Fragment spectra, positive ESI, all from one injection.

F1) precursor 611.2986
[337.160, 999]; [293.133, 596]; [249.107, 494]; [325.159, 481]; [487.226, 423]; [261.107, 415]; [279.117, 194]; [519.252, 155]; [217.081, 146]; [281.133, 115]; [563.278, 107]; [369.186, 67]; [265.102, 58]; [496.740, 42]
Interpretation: Formula candidates: C30H47N2O9S+, score 0.09. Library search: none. RT = 299 s

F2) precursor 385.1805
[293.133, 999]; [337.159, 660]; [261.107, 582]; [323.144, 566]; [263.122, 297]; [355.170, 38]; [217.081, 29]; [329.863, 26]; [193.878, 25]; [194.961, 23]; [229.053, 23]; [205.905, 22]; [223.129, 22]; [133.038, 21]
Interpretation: [M+Na]+ of C13H26N6O6; best candidate, uncertain: COCN(CO)c1nc(N(CO)COC)nc(N(COC)COC)n1. Confidence 0.52. RT = 244 s.
Peaks:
- m/z 261.107 C8H18N2NaO6+
- m/z 293.133 C10H18N6NaO3+
- m/z 323.144 C11H20N6NaO4+
- m/z 337.159 C12H22N6NaO4+
Chance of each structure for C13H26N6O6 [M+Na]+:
- COCN(CO)c1nc(N(CO)COC)nc(N(COC)COC)n1, p=0.52
- COCN(COC)c1nc(N(CO)CO)nc(N(COC)COC)n1, p=0.10
- none of these, p=0.38

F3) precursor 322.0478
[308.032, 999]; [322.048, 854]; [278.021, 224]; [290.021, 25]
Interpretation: Formula candidates: C14H13NO6P+, score 0.11; C15H13ClNO5+, score 0.09. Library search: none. RT = 261 s

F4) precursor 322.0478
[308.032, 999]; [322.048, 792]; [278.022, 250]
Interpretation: Formula candidates: C14H13NO6P+, score 0.10; C15H13ClNO5+, score 0.08. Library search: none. RT = 298 s

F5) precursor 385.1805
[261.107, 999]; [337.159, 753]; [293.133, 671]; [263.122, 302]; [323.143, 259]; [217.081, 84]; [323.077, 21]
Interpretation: Best ion formula, uncertain: C13H26N6NaO6+. Confidence 0.67. RT = 251 s.
Peaks:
- m/z 261.107 C8H18N2NaO6+
- m/z 293.133 C10H18N6NaO3+
- m/z 323.143 C11H20N6NaO4+
- m/z 337.159 C12H22N6NaO4+
Chance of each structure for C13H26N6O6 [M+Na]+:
- COCN(COC)c1nc(N(CO)CO)nc(N(COC)COC)n1, p=0.31
- COCN(CO)c1nc(N(CO)COC)nc(N(COC)COC)n1, p=0.12
- none of these, p=0.57

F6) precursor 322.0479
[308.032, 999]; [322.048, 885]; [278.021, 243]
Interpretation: No formula scored well. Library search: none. RT = 290 s

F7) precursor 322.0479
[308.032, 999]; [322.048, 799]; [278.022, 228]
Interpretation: Formula candidates: C14H13NO6P+, score 0.08. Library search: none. RT = 304 s

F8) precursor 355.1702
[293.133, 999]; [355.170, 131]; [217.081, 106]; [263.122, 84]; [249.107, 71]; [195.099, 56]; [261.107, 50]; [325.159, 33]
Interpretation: Best ion formula, uncertain: C12H24N6NaO5+. Confidence 0.67. RT = 245 s.
Peaks:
- m/z 249.107 C8H14N6NaO2+
- m/z 263.122 C9H16N6NaO2+
- m/z 293.133 C10H18N6NaO3+
- m/z 355.170 C12H24N6NaO5+ precursor
Chance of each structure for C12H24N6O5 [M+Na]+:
- COCN(COC)c1nc(NCO)nc(N(COC)COC)n1, p=0.20
- COCNc1nc(N(CO)COC)nc(N(COC)COC)n1, p=0.15
- none of these, p=0.65

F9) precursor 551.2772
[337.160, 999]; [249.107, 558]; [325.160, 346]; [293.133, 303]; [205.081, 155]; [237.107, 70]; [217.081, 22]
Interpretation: Formula candidates: C28H43N2O7S+, score 0.10. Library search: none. RT = 266 s

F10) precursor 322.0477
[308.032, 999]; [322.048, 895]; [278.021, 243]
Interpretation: Formula candidates: C14H13NO6P+, score 0.11; C15H13ClNO5+, score 0.09. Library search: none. RT = 244 s

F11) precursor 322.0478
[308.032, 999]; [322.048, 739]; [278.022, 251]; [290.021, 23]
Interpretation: Formula candidates: C14H13NO6P+, score 0.08. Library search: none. RT = 277 s

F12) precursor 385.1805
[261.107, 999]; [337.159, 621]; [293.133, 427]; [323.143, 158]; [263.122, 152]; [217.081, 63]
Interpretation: Best ion formula, uncertain: C13H26N6NaO6+. Confidence 0.67. RT = 260 s.
Peaks:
- m/z 261.107 C8H18N2NaO6+
- m/z 293.133 C10H18N6NaO3+
- m/z 323.143 C11H20N6NaO4+
- m/z 337.159 C12H22N6NaO4+
Chance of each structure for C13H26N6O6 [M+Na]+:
- COCN(COC)c1nc(N(CO)CO)nc(N(COC)COC)n1, p=0.32
- COCN(CO)c1nc(N(CO)COC)nc(N(COC)COC)n1, p=0.12
- none of these, p=0.56

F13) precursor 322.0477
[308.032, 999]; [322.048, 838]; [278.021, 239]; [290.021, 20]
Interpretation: Formula candidates: C14H13NO6P+, score 0.13; C15H13ClNO5+, score 0.09. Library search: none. RT = 250 s

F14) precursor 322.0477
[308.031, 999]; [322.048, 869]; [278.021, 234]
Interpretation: Formula candidates: C14H13NO6P+, score 0.08. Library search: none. RT = 283 s

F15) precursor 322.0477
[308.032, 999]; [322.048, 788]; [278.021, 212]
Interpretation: Formula candidates: C14H13NO6P+, score 0.11; C15H13ClNO5+, score 0.09. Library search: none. RT = 255 s

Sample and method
Organism or sample type: Methylobacter tundripaludum
Instrument: Q-Exactive
Preparation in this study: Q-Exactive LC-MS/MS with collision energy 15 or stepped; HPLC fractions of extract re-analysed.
Genotype: wild type
Study: Methylobacter Natural Product Discovery
Keywords: Natural Products, Mass spectrometry, MS/MS, Discovery
MassIVE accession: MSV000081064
